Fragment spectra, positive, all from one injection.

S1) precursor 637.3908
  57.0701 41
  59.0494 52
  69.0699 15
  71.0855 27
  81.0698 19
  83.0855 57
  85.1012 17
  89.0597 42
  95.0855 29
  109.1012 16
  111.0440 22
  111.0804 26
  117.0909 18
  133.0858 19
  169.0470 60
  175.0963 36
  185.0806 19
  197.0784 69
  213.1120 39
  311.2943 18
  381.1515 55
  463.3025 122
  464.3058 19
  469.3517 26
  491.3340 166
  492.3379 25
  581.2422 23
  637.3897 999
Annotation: Ion formula probably C33H58NaO10+. Elutes at 8.4 min.
Fragment ions: 57.0701: C4H9+; 59.0494: C3H7O+; 69.0699: C5H9+; 71.0855: C5H11+; 81.0698: C6H9+; 83.0855: C6H11+; 85.1012: C6H13+; 89.0597: C4H9O2+; 95.0855: C7H11+; 109.1012: C8H13+; 111.0440: C6H7O2+; 111.0804: C7H11O+; 117.0909: C6H13O2+; 133.0858: C6H13O3+; 169.0470: C6H10NaO4+; 175.0963: C8H15O4+; 185.0806: C9H13O4+; 197.0784: C8H14NaO4+; 213.1120: C11H17O4+; 311.2943: C20H39O2+; 381.1515: C17H26NaO8+; 463.3025: C25H44NaO6+; 469.3517: C27H49O6+; 491.3340: C27H48NaO6+; 637.3897: precursor

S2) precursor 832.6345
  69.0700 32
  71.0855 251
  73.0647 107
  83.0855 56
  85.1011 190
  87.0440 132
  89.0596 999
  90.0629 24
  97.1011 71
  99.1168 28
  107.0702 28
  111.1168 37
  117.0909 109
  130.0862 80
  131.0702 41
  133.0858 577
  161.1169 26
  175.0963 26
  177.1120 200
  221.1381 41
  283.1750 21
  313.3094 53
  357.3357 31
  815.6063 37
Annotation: [M+NH4]+ of C42H86O14; a weak lead is CCCCCCCCCCCCCCCCOCCOCCOCCOCCOCCOCCOCCOCCOCCOCCOCCOCCOCCO or something close to it. Class: Organooxygen compounds. Elutes at 8.6 min.
Ranked candidates for C42H86O14 [M+NH4]+: CCCCCCCCCCCCCCCCOCCOCCOCCOCCOCCOCCOCCOCCOCCOCCOCCOCCOCCO 0.56; none of these 0.44
Fragment ions: 71.0855: C5H11+; 73.0647: C4H9O+; 83.0855: C6H11+; 85.1011: C6H13+; 87.0440: C4H7O2+; 89.0596: C4H9O2+; 97.1011: C7H13+; 117.0909: C6H13O2+; 131.0702: C6H11O3+; 133.0858: C6H13O3+; 177.1120: C8H17O4+; 221.1381: C10H21O5+; 313.3094: C20H41O2+

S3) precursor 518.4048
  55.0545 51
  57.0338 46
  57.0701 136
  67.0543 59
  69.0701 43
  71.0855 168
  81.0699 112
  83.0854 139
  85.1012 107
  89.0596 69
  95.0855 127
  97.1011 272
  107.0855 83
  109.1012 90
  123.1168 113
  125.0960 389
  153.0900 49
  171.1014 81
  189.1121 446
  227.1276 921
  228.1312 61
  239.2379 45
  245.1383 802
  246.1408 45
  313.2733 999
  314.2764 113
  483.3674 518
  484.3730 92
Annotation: Ion formula probably C28H56NO7+. Elutes at 8.5 min.
Fragment ions: 55.0545: C4H7+; 57.0338: C3H5O+; 57.0701: C4H9+; 67.0543: C5H7+; 69.0701: C5H9+; 71.0855: C5H11+; 81.0699: C6H9+; 83.0854: C6H11+; 85.1012: C6H13+; 95.0855: C7H11+; 97.1011: C7H13+; 107.0855: C8H11+; 109.1012: C8H13+; 123.1168: C9H15+; 125.0960: C8H13O+; 153.0900: C9H13O2+; 171.1014: C9H15O3+; 189.1121: C9H17O4+; 227.1276: C12H19O4+; 245.1383: C12H21O5+; 313.2733: C19H37O3+; 483.3674: C28H51O6+ (H2O + NH3 lost)

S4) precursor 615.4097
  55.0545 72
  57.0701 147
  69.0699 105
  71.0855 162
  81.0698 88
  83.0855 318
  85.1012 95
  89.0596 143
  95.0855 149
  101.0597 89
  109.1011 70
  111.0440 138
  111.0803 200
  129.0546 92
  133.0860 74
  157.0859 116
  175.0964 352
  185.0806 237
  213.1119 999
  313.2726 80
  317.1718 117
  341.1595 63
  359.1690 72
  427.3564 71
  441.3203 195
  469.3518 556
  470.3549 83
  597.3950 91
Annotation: Ion formula probably C33H59O10+. Elutes at 8.5 min.
Fragment ions: 55.0545: C4H7+; 57.0701: C4H9+; 69.0699: C5H9+; 71.0855: C5H11+; 81.0698: C6H9+; 83.0855: C6H11+; 85.1012: C6H13+; 89.0596: C4H9O2+; 95.0855: C7H11+; 101.0597: C5H9O2+; 109.1011: C8H13+; 111.0440: C6H7O2+; 111.0803: C7H11O+; 129.0546: C6H9O3+; 133.0860: C6H13O3+; 157.0859: C8H13O3+; 175.0964: C8H15O4+; 185.0806: C9H13O4+; 213.1119: C11H17O4+; 313.2726: C19H37O3+; 341.1595: C17H25O7+; 359.1690: C17H27O8+; 441.3203: C25H45O6+; 469.3518: C27H49O6+

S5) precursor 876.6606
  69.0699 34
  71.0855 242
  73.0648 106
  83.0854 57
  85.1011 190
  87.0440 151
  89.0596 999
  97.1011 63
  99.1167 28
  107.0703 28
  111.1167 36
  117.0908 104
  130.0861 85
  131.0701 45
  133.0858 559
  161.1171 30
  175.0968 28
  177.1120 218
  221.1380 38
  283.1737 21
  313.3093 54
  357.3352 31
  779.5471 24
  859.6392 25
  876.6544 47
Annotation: [M+NH4]+ of C44H90O15; a weak lead is CCCCCCCCCCCCCCCCOCCOCCOCCOCCOCCOCCOCCOCCOCCOCCOCCOCCOCCOCCO or something close to it. Class: Organooxygen compounds. Elutes at 8.6 min.
Ranked candidates for C44H90O15 [M+NH4]+: CCCCCCCCCCCCCCCCOCCOCCOCCOCCOCCOCCOCCOCCOCCOCCOCCOCCOCCOCCO 0.43; none of these 0.57
Fragment ions: 71.0855: C5H11+; 73.0648: C4H9O+; 83.0854: C6H11+; 85.1011: C6H13+; 87.0440: C4H7O2+; 89.0596: C4H9O2+; 97.1011: C7H13+; 117.0908: C6H13O2+; 131.0701: C6H11O3+; 133.0858: C6H13O3+; 177.1120: C8H17O4+; 313.3093: C20H41O2+; 876.6544: precursor

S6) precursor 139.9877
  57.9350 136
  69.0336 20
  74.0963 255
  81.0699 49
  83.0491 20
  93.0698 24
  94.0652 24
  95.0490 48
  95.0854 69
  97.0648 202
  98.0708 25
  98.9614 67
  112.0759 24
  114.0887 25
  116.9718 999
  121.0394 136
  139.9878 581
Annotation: Likely inorganic or metal-containing ion. This scan alone may not settle the call. Elutes at 8.5 min.

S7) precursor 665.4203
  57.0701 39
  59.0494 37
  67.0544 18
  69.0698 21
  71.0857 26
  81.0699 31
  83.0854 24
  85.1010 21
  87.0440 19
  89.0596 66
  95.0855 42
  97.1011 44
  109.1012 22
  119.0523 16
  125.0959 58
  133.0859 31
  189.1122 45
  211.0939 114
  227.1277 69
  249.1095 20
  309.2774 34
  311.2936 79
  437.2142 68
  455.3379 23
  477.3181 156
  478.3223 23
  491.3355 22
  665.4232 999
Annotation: Ion formula probably C35H62NaO10+. Elutes at 8.6 min.
Fragment ions: 57.0701: C4H9+; 59.0494: C3H7O+; 67.0544: C5H7+; 69.0698: C5H9+; 71.0857: C5H11+; 81.0699: C6H9+; 83.0854: C6H11+; 85.1010: C6H13+; 87.0440: C4H7O2+; 95.0855: C7H11+; 97.1011: C7H13+; 109.1012: C8H13+; 125.0959: C8H13O+; 189.1122: C9H17O4+; 211.0939: C9H16NaO4+; 227.1277: C12H19O4+; 249.1095: C12H18NaO4+; 311.2936: C20H39O2+; 437.2142: C21H34NaO8+; 477.3181: C26H46NaO6+; 665.4232: precursor

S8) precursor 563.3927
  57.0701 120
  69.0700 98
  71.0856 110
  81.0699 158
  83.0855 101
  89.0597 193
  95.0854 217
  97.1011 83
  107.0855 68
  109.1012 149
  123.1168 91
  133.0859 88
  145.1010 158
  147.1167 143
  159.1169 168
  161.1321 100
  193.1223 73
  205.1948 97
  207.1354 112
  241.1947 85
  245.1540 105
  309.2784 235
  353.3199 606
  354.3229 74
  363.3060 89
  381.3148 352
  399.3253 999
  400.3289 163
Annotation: Ion formula probably C25H59N2O9S+. This ion alone may not settle the call. Elutes at 8.5 min.

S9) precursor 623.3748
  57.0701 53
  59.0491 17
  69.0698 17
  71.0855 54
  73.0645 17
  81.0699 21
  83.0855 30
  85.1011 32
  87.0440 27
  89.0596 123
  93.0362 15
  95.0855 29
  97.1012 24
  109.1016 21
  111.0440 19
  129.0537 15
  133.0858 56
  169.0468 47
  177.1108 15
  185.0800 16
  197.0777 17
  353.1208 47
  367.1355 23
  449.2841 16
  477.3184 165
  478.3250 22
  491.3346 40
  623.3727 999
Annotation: Fragments with one fitting formula: 133.0858 C6H13O3+, 111.0440 C6H7O2+, 109.1016 C8H13+, 97.1012 C7H13+, 95.0855 C7H11+, 89.0596 C4H9O2+, 87.0440 C4H7O2+, 85.1011 C6H13+, 83.0855 C6H11+, 81.0699 C6H9+, 73.0645 C4H9O+, 71.0855 C5H11+, 69.0698 C5H9+, 59.0491 C3H7O+, 57.0701 C4H9+. Commonly read as 133.0858 (polyethylene glycol unit), 89.0596 (polyethylene glycol unit), though other structures fit. Formula candidates: C32H56NaO10+, score 0.14. Elutes at 8.5 min.

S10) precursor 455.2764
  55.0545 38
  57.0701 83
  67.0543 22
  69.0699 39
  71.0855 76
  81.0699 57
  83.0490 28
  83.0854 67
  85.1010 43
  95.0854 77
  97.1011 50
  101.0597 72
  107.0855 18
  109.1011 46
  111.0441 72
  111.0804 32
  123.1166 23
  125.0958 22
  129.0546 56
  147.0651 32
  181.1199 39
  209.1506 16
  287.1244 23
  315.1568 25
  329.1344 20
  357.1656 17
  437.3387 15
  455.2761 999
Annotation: C26H40NaO5+; most likely C26H40O5 as [M+Na]+. No structure assigned. Elutes at 8.5 min.
Fragment ions: 55.0545: C4H7+; 57.0701: C4H9+; 67.0543: C5H7+; 69.0699: C5H9+; 71.0855: C5H11+; 81.0699: C6H9+; 83.0490: C5H7O+; 83.0854: C6H11+; 85.1010: C6H13+; 95.0854: C7H11+; 97.1011: C7H13+; 101.0597: C5H9O2+; 107.0855: C8H11+; 109.1011: C8H13+; 111.0441: C6H7O2+; 111.0804: C7H11O+; 123.1166: C9H15+; 125.0958: C8H13O+; 129.0546: C6H9O3+; 147.0651: C6H11O4+; 181.1199: C9H18NaO2+; 209.1506: C11H22NaO2+; 287.1244: C15H20NaO4+; 315.1568: C17H24NaO4+; 455.2761: precursor

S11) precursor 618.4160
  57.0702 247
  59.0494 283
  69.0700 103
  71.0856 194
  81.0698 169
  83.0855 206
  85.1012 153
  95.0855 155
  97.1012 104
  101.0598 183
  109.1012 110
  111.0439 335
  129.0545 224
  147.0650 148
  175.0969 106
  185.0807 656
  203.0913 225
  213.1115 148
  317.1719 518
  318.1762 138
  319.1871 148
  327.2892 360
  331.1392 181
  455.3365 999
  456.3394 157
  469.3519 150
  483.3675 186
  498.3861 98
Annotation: Fragments with one fitting formula: 147.0650 C6H11O4+, 129.0545 C6H9O3+, 111.0439 C6H7O2+, 109.1012 C8H13+, 101.0598 C5H9O2+, 97.1012 C7H13+, 95.0855 C7H11+, 85.1012 C6H13+, 83.0855 C6H11+, 81.0698 C6H9+, 71.0856 C5H11+, 69.0700 C5H9+, 59.0494 C3H7O+, 57.0702 C4H9+. Elutes at 8.6 min.

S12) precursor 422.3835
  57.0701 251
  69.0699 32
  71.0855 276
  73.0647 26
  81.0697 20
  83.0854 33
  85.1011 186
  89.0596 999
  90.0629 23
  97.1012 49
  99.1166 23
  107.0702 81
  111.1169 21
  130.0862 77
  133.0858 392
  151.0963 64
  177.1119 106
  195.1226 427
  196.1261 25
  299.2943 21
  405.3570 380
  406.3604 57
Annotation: Likely 2-[2-[2-(2-pentadecoxyethoxy)ethoxy]ethoxy]ethanol, CCCCCCCCCCCCCCCOCCOCCOCCOCCO or a close isomer (C23H48O5, [M+NH4]+). Class: Organooxygen compounds. Elutes at 8.5 min.
Ranked candidates for C23H48O5 [M+NH4]+: 2-[2-[2-(2-pentadecoxyethoxy)ethoxy]ethoxy]ethanol, CCCCCCCCCCCCCCCOCCOCCOCCOCCO 0.70; none of these 0.30
Fragment ions: 57.0701: C4H9+; 71.0855: C5H11+; 85.1011: C6H13+; 97.1012: C7H13+; 107.0702: C4H11O3+; 151.0963: C6H15O4+; 195.1226: C8H19O5+; 405.3570: C23H49O5+ (NH3 lost)

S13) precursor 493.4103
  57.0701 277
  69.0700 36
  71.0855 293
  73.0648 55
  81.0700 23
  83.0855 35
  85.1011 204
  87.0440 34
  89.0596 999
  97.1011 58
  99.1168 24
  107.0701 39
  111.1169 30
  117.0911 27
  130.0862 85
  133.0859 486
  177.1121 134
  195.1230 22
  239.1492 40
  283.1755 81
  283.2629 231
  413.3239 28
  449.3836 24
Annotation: [M+H]+ of C27H56O7; a weak lead is CCCCCCCCCCCCCCCOCCOCCOCCOCCOCCOCCO or something close to it. Class: Organooxygen compounds. Elutes at 8.4 min.
Ranked candidates for C27H56O7 [M+H]+: CCCCCCCCCCCCCCCOCCOCCOCCOCCOCCOCCO 0.54; none of these 0.46
Fragment ions: 57.0701: C4H9+; 71.0855: C5H11+; 73.0648: C4H9O+; 85.1011: C6H13+; 97.1011: C7H13+; 283.1755: C12H27O7+

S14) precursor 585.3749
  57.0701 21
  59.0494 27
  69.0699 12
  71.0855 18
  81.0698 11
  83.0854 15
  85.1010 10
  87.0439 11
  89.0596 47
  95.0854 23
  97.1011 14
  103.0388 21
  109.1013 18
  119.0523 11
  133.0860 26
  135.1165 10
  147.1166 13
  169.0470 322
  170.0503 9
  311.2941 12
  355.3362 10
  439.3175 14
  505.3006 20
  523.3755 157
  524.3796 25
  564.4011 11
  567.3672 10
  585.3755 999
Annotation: Fragments with one fitting formula: 133.0860 C6H13O3+, 109.1013 C8H13+, 103.0388 C4H7O3+, 95.0854 C7H11+, 89.0596 C4H9O2+, 71.0855 C5H11+, 59.0494 C3H7O+, 57.0701 C4H9+. Formula candidates: C33H54NaO7+, score 0.18. Elutes at 8.5 min.

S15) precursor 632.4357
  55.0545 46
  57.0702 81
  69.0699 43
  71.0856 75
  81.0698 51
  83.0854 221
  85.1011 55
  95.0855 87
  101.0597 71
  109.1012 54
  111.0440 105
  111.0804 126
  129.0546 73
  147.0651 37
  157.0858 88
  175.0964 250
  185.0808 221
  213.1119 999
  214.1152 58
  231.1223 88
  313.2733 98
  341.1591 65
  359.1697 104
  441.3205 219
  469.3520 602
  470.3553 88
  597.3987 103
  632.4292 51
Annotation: Ion formula probably C33H62NO10+. Elutes at 8.4 min.
Fragment ions: 55.0545: C4H7+; 57.0702: C4H9+; 69.0699: C5H9+; 71.0856: C5H11+; 81.0698: C6H9+; 83.0854: C6H11+; 85.1011: C6H13+; 95.0855: C7H11+; 101.0597: C5H9O2+; 109.1012: C8H13+; 111.0440: C6H7O2+; 111.0804: C7H11O+; 129.0546: C6H9O3+; 157.0858: C8H13O3+; 175.0964: C8H15O4+; 185.0808: C9H13O4+; 213.1119: C11H17O4+; 231.1223: C11H19O5+; 313.2733: C19H37O3+; 341.1591: C17H25O7+; 359.1697: C17H27O8+; 441.3205: C25H45O6+; 469.3520: C27H49O6+; 597.3987: C33H57O9+ (H2O + NH3 lost); 632.4292: precursor

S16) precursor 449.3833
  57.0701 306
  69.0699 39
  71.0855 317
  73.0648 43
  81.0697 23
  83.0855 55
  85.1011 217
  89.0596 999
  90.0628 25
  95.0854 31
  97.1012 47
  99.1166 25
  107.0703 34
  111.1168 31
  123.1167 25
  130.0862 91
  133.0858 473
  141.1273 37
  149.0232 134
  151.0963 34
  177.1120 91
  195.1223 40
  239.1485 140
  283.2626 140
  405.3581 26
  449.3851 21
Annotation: [M+H]+ of C25H52O6; a weak lead is CCCCCCCCCCCCCCCOCCOCCOCCOCCOCCO or something close to it. Class: Organooxygen compounds. Elutes at 8.5 min.
Ranked candidates for C25H52O6 [M+H]+: CCCCCCCCCCCCCCCOCCOCCOCCOCCOCCO 0.62; none of these 0.38
Fragment ions: 57.0701: C4H9+; 71.0855: C5H11+; 73.0648: C4H9O+; 83.0855: C6H11+; 85.1011: C6H13+; 97.1012: C7H13+; 239.1485: C10H23O6+; 449.3851: precursor

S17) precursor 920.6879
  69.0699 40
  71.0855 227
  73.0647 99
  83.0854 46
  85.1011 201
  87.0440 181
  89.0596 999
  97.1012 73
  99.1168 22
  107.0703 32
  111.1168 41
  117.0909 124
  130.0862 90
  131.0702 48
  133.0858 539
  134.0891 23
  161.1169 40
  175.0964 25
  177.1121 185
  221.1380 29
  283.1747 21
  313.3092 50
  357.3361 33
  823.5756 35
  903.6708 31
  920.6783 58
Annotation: [M+NH4]+ of C46H94O16; a weak lead is CCCCCCCCCCCCCCCCOCCOCCOCCOCCOCCOCCOCCOCCOCCOCCOCCOCCOCCOCCOCCO or something close to it. Class: Organooxygen compounds. Elutes at 8.5 min.
Ranked candidates for C46H94O16 [M+NH4]+: CCCCCCCCCCCCCCCCOCCOCCOCCOCCOCCOCCOCCOCCOCCOCCOCCOCCOCCOCCOCCO 0.37; none of these 0.63
Fragment ions: 69.0699: C5H9+; 71.0855: C5H11+; 73.0647: C4H9O+; 83.0854: C6H11+; 85.1011: C6H13+; 87.0440: C4H7O2+; 89.0596: C4H9O2+; 97.1012: C7H13+; 111.1168: C8H15+; 117.0909: C6H13O2+; 131.0702: C6H11O3+; 133.0858: C6H13O3+; 161.1169: C8H17O3+; 177.1121: C8H17O4+; 313.3092: C20H41O2+; 920.6783: precursor

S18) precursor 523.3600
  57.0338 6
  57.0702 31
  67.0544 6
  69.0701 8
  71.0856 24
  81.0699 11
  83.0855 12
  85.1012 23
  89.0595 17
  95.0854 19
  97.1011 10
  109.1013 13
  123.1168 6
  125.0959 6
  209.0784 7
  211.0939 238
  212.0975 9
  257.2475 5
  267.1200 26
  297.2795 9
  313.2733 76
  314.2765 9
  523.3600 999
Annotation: Ion formula probably C28H52NaO7+. Elutes at 8.5 min.
Fragment ions: 57.0702: C4H9+; 71.0856: C5H11+; 81.0699: C6H9+; 83.0855: C6H11+; 85.1012: C6H13+; 95.0854: C7H11+; 97.1011: C7H13+; 109.1013: C8H13+; 211.0939: C9H16NaO4+; 267.1200: C12H20NaO5+; 313.2733: C19H37O3+; 523.3600: precursor

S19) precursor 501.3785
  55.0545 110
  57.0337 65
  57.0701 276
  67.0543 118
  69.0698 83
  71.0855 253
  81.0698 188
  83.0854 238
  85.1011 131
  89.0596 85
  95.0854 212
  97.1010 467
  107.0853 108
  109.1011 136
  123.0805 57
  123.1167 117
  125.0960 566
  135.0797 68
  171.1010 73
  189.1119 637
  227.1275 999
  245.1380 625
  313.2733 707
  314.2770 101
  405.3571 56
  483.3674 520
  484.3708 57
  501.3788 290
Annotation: Ion formula probably C28H53O7+. Elutes at 8.6 min.
Fragment ions: 55.0545: C4H7+; 57.0337: C3H5O+; 57.0701: C4H9+; 67.0543: C5H7+; 69.0698: C5H9+; 71.0855: C5H11+; 81.0698: C6H9+; 83.0854: C6H11+; 85.1011: C6H13+; 95.0854: C7H11+; 97.1010: C7H13+; 107.0853: C8H11+; 109.1011: C8H13+; 123.0805: C8H11O+; 123.1167: C9H15+; 125.0960: C8H13O+; 135.0797: C9H11O+; 171.1010: C9H15O3+; 189.1119: C9H17O4+; 227.1275: C12H19O4+; 245.1380: C12H21O5+; 313.2733: C19H37O3+; 405.3571: C23H49O5+ (C5H4O2 lost); 483.3674: C28H51O6+ (H2O lost); 501.3788: precursor

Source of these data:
Source given for the study: built environment
Acquired on: Q Exactive
Preparation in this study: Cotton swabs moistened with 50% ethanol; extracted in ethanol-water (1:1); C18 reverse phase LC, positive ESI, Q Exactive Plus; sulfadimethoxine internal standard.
Run details: extract: 50% ethanol; material: wood surface swab; method: C18 positive ESI Q Exactive Plus; setting: research building; surface location: stair_handrail
Study: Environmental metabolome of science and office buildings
